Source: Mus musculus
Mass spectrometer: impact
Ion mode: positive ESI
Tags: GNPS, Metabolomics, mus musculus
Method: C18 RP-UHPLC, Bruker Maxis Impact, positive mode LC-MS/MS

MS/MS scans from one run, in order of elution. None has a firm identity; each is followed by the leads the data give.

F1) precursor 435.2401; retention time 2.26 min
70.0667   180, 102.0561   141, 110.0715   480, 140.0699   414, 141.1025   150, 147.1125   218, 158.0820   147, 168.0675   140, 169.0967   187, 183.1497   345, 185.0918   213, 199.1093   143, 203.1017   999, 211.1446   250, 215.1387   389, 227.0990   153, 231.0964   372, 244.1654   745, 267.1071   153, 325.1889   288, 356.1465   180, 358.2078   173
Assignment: Fragments with one fitting formula: 147.1125 C6H15N2O2+, 141.1025 C7H13N2O+, 110.0715 C5H8N3+. Often a marker: 110.0715 (histidine immonium); isomers are possible.

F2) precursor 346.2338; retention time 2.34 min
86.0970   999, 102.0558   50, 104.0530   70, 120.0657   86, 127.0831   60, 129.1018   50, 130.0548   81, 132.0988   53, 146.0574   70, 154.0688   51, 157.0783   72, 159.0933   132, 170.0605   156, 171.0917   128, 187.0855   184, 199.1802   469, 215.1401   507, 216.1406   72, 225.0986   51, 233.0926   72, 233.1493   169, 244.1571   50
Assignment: Best ion formula, uncertain: C16H32N3O5+. Confidence 0.81.
Peak formulas, by exact mass: 233.1493: C10H21N2O4+ | 215.1401: C10H19N2O3+ | 199.1802: C11H23N2O+ | 171.0917: C11H11N2+ | 170.0605: C11H8NO+ | 129.1018: C6H13N2O+ | 102.0558: C4H8NO2+ | 86.0970: C5H12N+
Ranked candidates for C16H31N3O5 [M+H]+: 0.13 Leu-Thr-Leu, CC(C)CC(N)C(=O)NC(C(=O)NC(CC(C)C)C(=O)O)C(C)O | 0.12 Leu-Leu-Thr, CC(C)CC(N)C(=O)NC(CC(C)C)C(=O)NC(C(=O)O)C(C)O | 0.08 Ile-Ile-Thr, CCC(C)C(N)C(=O)NC(C(=O)NC(C(=O)O)C(C)O)C(C)CC | 0.06 Leu-Ile-Thr, CCC(C)C(NC(=O)C(N)CC(C)C)C(=O)NC(C(=O)O)C(C)O | 0.04 Ile-Thr-Leu, CCC(C)C(N)C(=O)NC(C(=O)NC(CC(C)C)C(=O)O)C(C)O | 0.57 not listed

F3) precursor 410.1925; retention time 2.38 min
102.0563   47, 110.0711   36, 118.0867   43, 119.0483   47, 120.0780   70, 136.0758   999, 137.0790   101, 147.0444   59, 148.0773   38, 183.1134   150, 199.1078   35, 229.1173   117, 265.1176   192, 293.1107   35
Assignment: [M+H]+ of C19H27N3O7; a weak lead is Tyr-Glu-Val, CC(C)C(NC(=O)C(CCC(=O)O)NC(=O)C(N)Cc1ccc(O)cc1)C(=O)O or something close to it. Likely class: Carboxylic acids and derivatives. Confidence 0.52.
Peak formulas, by exact mass: 265.1176: C13H17N2O4+ | 183.1134: C9H15N2O2+ | 147.0444: C9H7O2+ | 136.0758: C8H10NO+ | 119.0483: C8H7O+ | 118.0867: C5H12NO2+
Ranked candidates for C19H27N3O7 [M+H]+: 0.09 Tyr-Glu-Val, CC(C)C(NC(=O)C(CCC(=O)O)NC(=O)C(N)Cc1ccc(O)cc1)C(=O)O | 0.04 Glu-Tyr-Val, CC(C)C(NC(=O)C(Cc1ccc(O)cc1)NC(=O)C(N)CCC(=O)O)C(=O)O | 0.87 not listed

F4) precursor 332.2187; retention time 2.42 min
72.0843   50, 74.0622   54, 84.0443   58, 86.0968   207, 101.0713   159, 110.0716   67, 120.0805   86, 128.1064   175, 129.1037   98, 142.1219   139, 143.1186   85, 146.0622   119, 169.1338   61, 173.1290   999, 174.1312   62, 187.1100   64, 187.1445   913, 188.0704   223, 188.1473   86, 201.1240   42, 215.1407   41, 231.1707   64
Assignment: C15H30N3O5+; most likely C15H29N3O5 as [M+H]+. No structure assigned. Confidence 0.97.
Peak formulas, by exact mass: 231.1707: C11H23N2O3+ | 201.1240: C9H17N2O3+ | 187.1445: C9H19N2O2+ | 173.1290: C8H17N2O2+ | 169.1338: C9H17N2O+ | 143.1186: C7H15N2O+ | 142.1219: C8H16NO+ | 128.1064: C7H14NO+ | 110.0716: C5H8N3+ | 101.0713: C4H9N2O+ | 86.0968: C5H12N+ | 84.0443: C4H6NO+
Ranked candidates for C15H29N3O5 [M+H]+: 0.19 Thr-Val-Ile, CCC(C)C(NC(=O)C(NC(=O)C(N)C(C)O)C(C)C)C(=O)O | 0.17 Thr-Val-Leu, CC(C)CC(NC(=O)C(NC(=O)C(N)C(C)O)C(C)C)C(=O)O | 0.64 not listed

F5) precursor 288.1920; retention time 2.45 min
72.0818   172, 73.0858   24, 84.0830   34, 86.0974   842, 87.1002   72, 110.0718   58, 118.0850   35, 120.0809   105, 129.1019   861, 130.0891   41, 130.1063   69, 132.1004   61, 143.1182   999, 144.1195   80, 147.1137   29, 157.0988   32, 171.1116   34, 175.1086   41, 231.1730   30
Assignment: C13H26N3O4+; most likely C13H25N3O4 as [M+H]+. No structure assigned. This scan alone may not settle the call. Confidence 0.71.
Peak formulas, by exact mass: 175.1086: C7H15N2O3+ | 143.1182: C7H15N2O+ | 129.1019: C6H13N2O+ | 110.0718: C5H8N3+ | 86.0974: C5H12N+ | 72.0818: C4H10N+
Ranked candidates for C13H25N3O4 [M+H]+: 0.08 Gly-Val-Leu, CC(C)CC(NC(=O)C(NC(=O)CN)C(C)C)C(=O)O | 0.05 Gly-Val-Ile, CCC(C)C(NC(=O)C(NC(=O)CN)C(C)C)C(=O)O | 0.04 Gly-Ile-Val, CCC(C)C(NC(=O)CN)C(=O)NC(C(=O)O)C(C)C | 0.83 not listed

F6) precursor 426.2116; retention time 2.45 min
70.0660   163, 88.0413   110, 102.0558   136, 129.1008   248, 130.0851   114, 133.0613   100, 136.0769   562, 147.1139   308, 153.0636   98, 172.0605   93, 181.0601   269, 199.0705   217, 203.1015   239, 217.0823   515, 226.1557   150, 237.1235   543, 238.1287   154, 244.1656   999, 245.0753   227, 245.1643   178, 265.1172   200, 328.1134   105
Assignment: Unknown.

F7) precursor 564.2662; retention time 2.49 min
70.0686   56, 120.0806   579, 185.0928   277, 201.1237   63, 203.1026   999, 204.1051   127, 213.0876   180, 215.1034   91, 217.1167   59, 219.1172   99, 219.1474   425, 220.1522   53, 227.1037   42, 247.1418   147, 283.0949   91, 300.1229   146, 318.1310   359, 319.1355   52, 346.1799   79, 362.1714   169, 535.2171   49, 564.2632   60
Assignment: Best ion formula, uncertain: C26H38N5O9+. Confidence 0.79.
Peak formulas, by exact mass: 564.2632: C26H38N5O9+ (precursor) | 362.1714: C18H24N3O5+ | 346.1799: C23H24NO2+ | 300.1229: C17H18NO4+ | 227.1037: C10H15N2O4+ | 219.1172: C17H15+ | 215.1034: C9H15N2O4+ | 213.0876: C9H13N2O4+ | 203.1026: C8H15N2O4+ | 201.1237: C9H17N2O3+ | 185.0928: C8H13N2O3+
Ranked candidates for C26H37N5O9 [M+H]+: 0.12 CC(C)C(N)C(=O)NC(Cc1ccccc1)C(=O)NC(CC(=O)O)C(=O)N1CCCC1C(=O)NC(CO)C(=O)O (in silico) | 0.88 not listed

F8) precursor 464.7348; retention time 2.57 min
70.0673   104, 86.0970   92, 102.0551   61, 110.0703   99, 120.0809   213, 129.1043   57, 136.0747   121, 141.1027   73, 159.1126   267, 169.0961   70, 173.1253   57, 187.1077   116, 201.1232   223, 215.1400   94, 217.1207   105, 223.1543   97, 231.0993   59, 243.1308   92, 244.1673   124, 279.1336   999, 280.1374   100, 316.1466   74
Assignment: Fragments with one fitting formula: 141.1027 C7H13N2O+, 102.0551 C4H8NO2+, 86.0970 C5H12N+.

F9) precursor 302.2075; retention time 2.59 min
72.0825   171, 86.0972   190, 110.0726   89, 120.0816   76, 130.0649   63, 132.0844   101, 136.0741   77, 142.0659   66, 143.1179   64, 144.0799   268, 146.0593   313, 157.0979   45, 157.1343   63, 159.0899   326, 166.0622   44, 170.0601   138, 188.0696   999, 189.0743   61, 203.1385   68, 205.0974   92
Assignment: Composition C14H28N3O4+; not identified further. This scan alone may not settle the call. Much of the strong signal is not assigned to this ion.

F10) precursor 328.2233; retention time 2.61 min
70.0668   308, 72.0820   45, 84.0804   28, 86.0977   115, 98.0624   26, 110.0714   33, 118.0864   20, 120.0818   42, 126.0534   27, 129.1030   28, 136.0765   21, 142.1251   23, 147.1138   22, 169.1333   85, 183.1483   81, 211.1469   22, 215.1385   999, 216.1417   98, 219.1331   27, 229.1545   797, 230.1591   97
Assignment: [M+H]+ of C16H29N3O4; a weak lead is CCC(C)C(NC(=O)C1CCCN1C(=O)C(N)C(C)C)C(=O)O or something close to it. Confidence 0.52.
Peak formulas, by exact mass: 229.1545: C11H21N2O3+ (loss of C5H9NO) | 215.1385: C10H19N2O3+ | 183.1483: C10H19N2O+ | 169.1333: C9H17N2O+
Ranked candidates for C16H29N3O4 [M+H]+: 0.32 CCC(C)C(NC(=O)C1CCCN1C(=O)C(N)C(C)C)C(=O)O | 0.21 Diprotin B, CC(C)CC(NC(=O)C1CCCN1C(=O)C(N)C(C)C)C(=O)O | 0.04 Ile-Pro-Val, CCC(C)C(N)C(=O)N1CCCC1C(=O)NC(C(=O)O)C(C)C | 0.43 not listed

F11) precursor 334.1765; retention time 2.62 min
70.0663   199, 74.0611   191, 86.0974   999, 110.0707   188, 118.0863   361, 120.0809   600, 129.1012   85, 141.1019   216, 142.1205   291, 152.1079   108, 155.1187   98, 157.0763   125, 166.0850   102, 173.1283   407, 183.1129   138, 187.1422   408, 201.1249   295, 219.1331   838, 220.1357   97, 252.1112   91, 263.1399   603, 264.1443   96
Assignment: [M+H]+ of C17H23N3O4; a weak lead is Ala-Pro-Phe, CC(N)C(=O)N1CCCC1C(=O)NC(Cc1ccccc1)C(=O)O or something close to it. Confidence 0.58.
Peak formulas, by exact mass: 263.1399: C14H19N2O3+ (loss of C3H5NO) | 219.1331: C9H19N2O4+ | 183.1129: C9H15N2O2+ | 173.1283: C8H17N2O2+ | 157.0763: C10H9N2+ | 155.1187: C8H15N2O+ | 152.1079: C9H14NO+ | 141.1019: C7H13N2O+ | 118.0863: C5H12NO2+ | 110.0707: C5H8N3+ | 86.0974: C5H12N+
Ranked candidates for C17H23N3O4 [M+H]+: 0.58 Ala-Pro-Phe, CC(N)C(=O)N1CCCC1C(=O)NC(Cc1ccccc1)C(=O)O | 0.42 not listed

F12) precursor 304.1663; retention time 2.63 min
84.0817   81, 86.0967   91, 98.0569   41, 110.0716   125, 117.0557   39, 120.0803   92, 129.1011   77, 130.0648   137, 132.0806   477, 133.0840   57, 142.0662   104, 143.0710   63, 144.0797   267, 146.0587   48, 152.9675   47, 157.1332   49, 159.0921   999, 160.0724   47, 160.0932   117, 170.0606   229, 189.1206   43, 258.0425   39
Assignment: Likely tryptophylvaline, CC(C)C(NC(=O)C(N)Cc1c[nH]c2ccccc12)C(=O)O or a close isomer (C16H21N3O3, [M+H]+). Likely class: Carboxylic acids and derivatives. Confidence 0.72.
Peak formulas, by exact mass: 170.0606: C11H8NO+ | 160.0724: C5H10N3O3+ | 159.0921: C10H11N2+ | 157.1332: C8H17N2O+ | 143.0710: C7H11O3+ | 132.0806: C9H10N+ | 130.0648: C9H8N+ | 110.0716: C5H8N3+ | 86.0967: C5H12N+ | 84.0817: C5H10N+
Ranked candidates for C16H21N3O3 [M+H]+: 0.72 tryptophylvaline, CC(C)C(NC(=O)C(N)Cc1c[nH]c2ccccc12)C(=O)O | 0.28 not listed

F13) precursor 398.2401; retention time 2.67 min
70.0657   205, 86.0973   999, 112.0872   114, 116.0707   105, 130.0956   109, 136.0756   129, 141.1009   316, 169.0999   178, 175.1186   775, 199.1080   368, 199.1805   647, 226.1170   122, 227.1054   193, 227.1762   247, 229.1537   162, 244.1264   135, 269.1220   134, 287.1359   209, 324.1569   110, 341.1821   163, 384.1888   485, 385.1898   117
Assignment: Fragments with one fitting formula: 136.0756 C8H10NO+, 116.0707 C5H10NO2+, 70.0657 C4H8N+. Often a marker: 70.0657 (proline immonium); isomers are possible.

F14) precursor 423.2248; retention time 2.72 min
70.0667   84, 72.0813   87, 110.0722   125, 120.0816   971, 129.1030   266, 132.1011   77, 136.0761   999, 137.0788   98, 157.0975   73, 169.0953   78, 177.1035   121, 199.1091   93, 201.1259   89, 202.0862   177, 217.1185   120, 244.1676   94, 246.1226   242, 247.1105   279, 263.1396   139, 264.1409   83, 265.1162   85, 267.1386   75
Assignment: Best ion formula, uncertain: C20H31N4O6+. Another ion of the same compound would help confirm this. Confidence 0.56.
Peak formulas, by exact mass: 267.1386: C18H19O2+ | 263.1396: C14H19N2O3+ | 217.1185: C9H17N2O4+ | 202.0862: C12H12NO2+ | 157.0975: C7H13N2O2+ | 136.0761: C8H10NO+ | 132.1011: C6H14NO2+ | 129.1030: C6H13N2O+ | 110.0722: C5H8N3+ | 72.0813: C4H10N+

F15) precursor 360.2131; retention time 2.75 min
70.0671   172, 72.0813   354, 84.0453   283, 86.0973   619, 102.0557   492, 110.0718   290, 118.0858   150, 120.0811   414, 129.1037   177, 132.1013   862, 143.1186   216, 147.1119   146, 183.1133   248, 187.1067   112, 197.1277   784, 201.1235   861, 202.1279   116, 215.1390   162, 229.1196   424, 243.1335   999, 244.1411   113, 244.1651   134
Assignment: [M+H]+ of C16H29N3O6; a weak lead is Glu-Leu-Val, CC(C)CC(NC(=O)C(N)CCC(=O)O)C(=O)NC(C(=O)O)C(C)C or something close to it. Confidence 0.51.
Peak formulas, by exact mass: 244.1651: C11H22N3O3+ | 243.1335: C11H19N2O4+ | 215.1390: C10H19N2O3+ | 201.1235: C9H17N2O3+ | 197.1277: C10H17N2O2+ | 183.1133: C9H15N2O2+ | 143.1186: C7H15N2O+ | 132.1013: C6H14NO2+ | 118.0858: C5H12NO2+ | 110.0718: C5H8N3+ | 102.0557: C4H8NO2+ | 86.0973: C5H12N+ | 84.0453: C4H6NO+ | 72.0813: C4H10N+
Ranked candidates for C16H29N3O6 [M+H]+: 0.11 Val-Glu-Leu, CC(C)CC(NC(=O)C(CCC(=O)O)NC(=O)C(N)C(C)C)C(=O)O | 0.06 Glu-Leu-Val, CC(C)CC(NC(=O)C(N)CCC(=O)O)C(=O)NC(C(=O)O)C(C)C | 0.06 Val-Glu-Ile, CCC(C)C(NC(=O)C(CCC(=O)O)NC(=O)C(N)C(C)C)C(=O)O | 0.04 Glu-Val-Leu, CC(C)CC(NC(=O)C(NC(=O)C(N)CCC(=O)O)C(C)C)C(=O)O | 0.03 Glu-Ile-Val, CCC(C)C(NC(=O)C(N)CCC(=O)O)C(=O)NC(C(=O)O)C(C)C | 0.70 not listed

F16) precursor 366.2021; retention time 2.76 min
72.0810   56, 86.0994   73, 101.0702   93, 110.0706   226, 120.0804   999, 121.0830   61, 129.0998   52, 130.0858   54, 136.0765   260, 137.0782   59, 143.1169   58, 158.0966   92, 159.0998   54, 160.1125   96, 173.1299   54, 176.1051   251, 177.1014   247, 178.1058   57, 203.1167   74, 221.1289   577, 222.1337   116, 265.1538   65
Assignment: C18H28N3O5+; most likely C18H27N3O5 as [M+H]+. No structure assigned. Confidence 0.76.
Peak formulas, by exact mass: 265.1538: C14H21N2O3+ | 221.1289: C12H17N2O2+ | 177.1014: C10H13N2O+ | 160.1125: C11H14N+ | 158.0966: C11H12N+ | 136.0765: C8H10NO+ | 130.0858: C6H12NO2+ | 110.0706: C5H8N3+ | 101.0702: C4H9N2O+ | 72.0810: C4H10N+
Ranked candidates for C18H27N3O5 [M+H]+: 0.29 Thr-Phe-Val, CC(C)C(NC(=O)C(Cc1ccccc1)NC(=O)C(N)C(C)O)C(=O)O | 0.06 Phe-Thr-Val, CC(C)C(NC(=O)C(NC(=O)C(N)Cc1ccccc1)C(C)O)C(=O)O | 0.04 Phe-Ser-Ile, CCC(C)C(NC(=O)C(CO)NC(=O)C(N)Cc1ccccc1)C(=O)O | 0.61 not listed

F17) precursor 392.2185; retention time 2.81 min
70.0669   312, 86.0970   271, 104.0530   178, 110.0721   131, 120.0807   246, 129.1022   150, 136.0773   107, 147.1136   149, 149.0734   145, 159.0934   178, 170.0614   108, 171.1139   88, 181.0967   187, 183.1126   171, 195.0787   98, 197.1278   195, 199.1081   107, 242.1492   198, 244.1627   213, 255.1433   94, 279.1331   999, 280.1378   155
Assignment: Best ion formula, uncertain: C20H30N3O5+. Confidence 0.59.
Peak formulas, by exact mass: 279.1331: C14H19N2O4+ | 242.1492: C11H20N3O3+ | 199.1081: C9H15N2O3+ | 197.1278: C10H17N2O2+ | 183.1126: C9H15N2O2+ | 181.0967: C9H13N2O2+ | 147.1136: C6H15N2O2+ | 129.1022: C6H13N2O+ | 110.0721: C5H8N3+ | 86.0970: C5H12N+
Ranked candidates for C20H29N3O5 [M+H]+: 0.15 Ile-Pro-Tyr, CCC(C)C(N)C(=O)N1CCCC1C(=O)NC(Cc1ccc(O)cc1)C(=O)O | 0.08 Leu-Pro-Tyr, CC(C)CC(N)C(=O)N1CCCC1C(=O)NC(Cc1ccc(O)cc1)C(=O)O | 0.05 Ile-Tyr-Pro, CCC(C)C(N)C(=O)NC(Cc1ccc(O)cc1)C(=O)N1CCCC1C(=O)O | 0.03 CCC(C)C(N)C(=O)N1CCCC1C(=O)NC(Cc1ccccc1O)C(=O)O (in silico) | 0.69 not listed

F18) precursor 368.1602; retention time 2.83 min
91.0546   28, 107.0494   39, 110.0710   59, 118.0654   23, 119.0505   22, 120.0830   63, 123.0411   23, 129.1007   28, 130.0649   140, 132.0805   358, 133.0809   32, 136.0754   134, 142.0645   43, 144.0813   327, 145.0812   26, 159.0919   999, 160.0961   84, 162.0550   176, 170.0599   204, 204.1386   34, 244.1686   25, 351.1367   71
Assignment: [M+H]+ of C20H21N3O4; a weak lead is Tryptophyltyrosine, NC(Cc1c[nH]c2ccccc12)C(=O)NC(Cc1ccc(O)cc1)C(=O)O or something close to it. Likely class: Carboxylic acids and derivatives. Confidence 0.70.
Peak formulas, by exact mass: 170.0599: C11H8NO+ | 162.0550: C9H8NO2+ | 159.0919: C10H11N2+ | 144.0813: C10H10N+ | 142.0645: C10H8N+ | 136.0754: C8H10NO+ | 132.0805: C9H10N+ | 130.0649: C9H8N+ | 110.0710: C5H8N3+
Ranked candidates for C20H21N3O4 [M+H]+: 0.70 Tryptophyltyrosine, NC(Cc1c[nH]c2ccccc12)C(=O)NC(Cc1ccc(O)cc1)C(=O)O | 0.04 YW dipeptide, NC(Cc1ccc(O)cc1)C(=O)NC(Cc1c[nH]c2ccccc12)C(=O)O | 0.26 not listed

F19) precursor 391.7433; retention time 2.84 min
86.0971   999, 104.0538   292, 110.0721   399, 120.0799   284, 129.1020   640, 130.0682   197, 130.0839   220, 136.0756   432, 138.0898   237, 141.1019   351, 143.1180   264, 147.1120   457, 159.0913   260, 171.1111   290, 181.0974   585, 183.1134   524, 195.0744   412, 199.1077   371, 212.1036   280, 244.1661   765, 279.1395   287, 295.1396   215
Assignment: Fragments with one fitting formula: 159.0913 C10H11N2+, 143.1180 C7H15N2O+, 136.0756 C8H10NO+, 86.0971 C5H12N+. Often a marker: 159.0913 (tryptophan immonium), 136.0756 (tyrosine immonium), 86.0971 (leucine or isoleucine immonium); isomers are possible.

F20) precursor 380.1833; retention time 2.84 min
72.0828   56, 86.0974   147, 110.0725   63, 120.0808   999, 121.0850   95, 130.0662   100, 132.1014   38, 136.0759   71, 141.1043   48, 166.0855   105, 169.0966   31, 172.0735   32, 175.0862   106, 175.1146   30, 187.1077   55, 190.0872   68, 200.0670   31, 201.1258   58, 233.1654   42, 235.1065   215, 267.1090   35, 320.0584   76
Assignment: C18H26N3O6+; most likely C18H25N3O6 as [M+H]+. No structure assigned. This scan alone may not settle the call. Confidence 0.70.
Peak formulas, by exact mass: 233.1654: C14H21N2O+ | 190.0872: C11H12NO2+ | 187.1077: C8H15N2O3+ | 175.0862: C10H11N2O+ | 166.0855: C9H12NO2+ | 136.0759: C8H10NO+ | 130.0662: C9H8N+ | 86.0974: C5H12N+
Ranked candidates for C18H25N3O6 [M+H]+: 0.27 Val-Asp-Phe, CC(C)C(N)C(=O)NC(CC(=O)O)C(=O)NC(Cc1ccccc1)C(=O)O | 0.73 not listed

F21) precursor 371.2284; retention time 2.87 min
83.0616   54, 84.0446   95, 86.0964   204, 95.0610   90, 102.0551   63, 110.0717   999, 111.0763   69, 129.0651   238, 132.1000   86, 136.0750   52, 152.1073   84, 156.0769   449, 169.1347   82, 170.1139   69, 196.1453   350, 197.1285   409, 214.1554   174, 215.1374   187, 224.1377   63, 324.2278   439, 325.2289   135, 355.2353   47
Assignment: Best ion formula, uncertain: C17H31N4O5+. Another ion of the same compound would help confirm this. Confidence 0.57.
Peak formulas, by exact mass: 214.1554: C10H20N3O2+ | 197.1285: C10H17N2O2+ | 196.1453: C10H18N3O+ | 156.0769: C6H10N3O2+ | 152.1073: C9H14NO+ | 136.0750: C8H10NO+ | 129.0651: C5H9N2O2+ | 110.0717: C5H8N3+ | 102.0551: C4H8NO2+ | 95.0610: C5H7N2+ | 86.0964: C5H12N+ | 84.0446: C4H6NO+

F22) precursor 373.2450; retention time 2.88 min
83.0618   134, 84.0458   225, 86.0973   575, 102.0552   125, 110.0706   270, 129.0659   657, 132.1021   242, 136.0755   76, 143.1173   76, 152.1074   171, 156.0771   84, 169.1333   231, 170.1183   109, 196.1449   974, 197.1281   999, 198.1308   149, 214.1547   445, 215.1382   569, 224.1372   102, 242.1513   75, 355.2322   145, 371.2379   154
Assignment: [M+H]+ of C17H32N4O5; a weak lead is Gln-Leu-Ile, CCC(C)C(NC(=O)C(CC(C)C)NC(=O)C(N)CCC(N)=O)C(=O)O or something close to it. Confidence 0.52.
Peak formulas, by exact mass: 215.1382: C10H19N2O3+ | 214.1547: C10H20N3O2+ | 197.1281: C10H17N2O2+ | 196.1449: C10H18N3O+ | 170.1183: C9H16NO2+ | 169.1333: C9H17N2O+ | 156.0771: C6H10N3O2+ | 152.1074: C9H14NO+ | 143.1173: C7H15N2O+ | 136.0755: C8H10NO+ | 132.1021: C6H14NO2+ | 129.0659: C5H9N2O2+ | 110.0706: C5H8N3+ | 102.0552: C4H8NO2+ | 86.0973: C5H12N+
Ranked candidates for C17H32N4O5 [M+H]+: 0.13 Gln-Ile-Leu, CCC(C)C(NC(=O)C(N)CCC(N)=O)C(=O)NC(CC(C)C)C(=O)O | 0.12 Gln-Leu-Leu, CC(C)CC(NC(=O)C(CC(C)C)NC(=O)C(N)CCC(N)=O)C(=O)O | 0.08 Gln-Leu-Ile, CCC(C)C(NC(=O)C(CC(C)C)NC(=O)C(N)CCC(N)=O)C(=O)O | 0.06 Gln-Ile-Ile, CCC(C)C(NC(=O)C(NC(=O)C(N)CCC(N)=O)C(C)CC)C(=O)O | 0.61 not listed
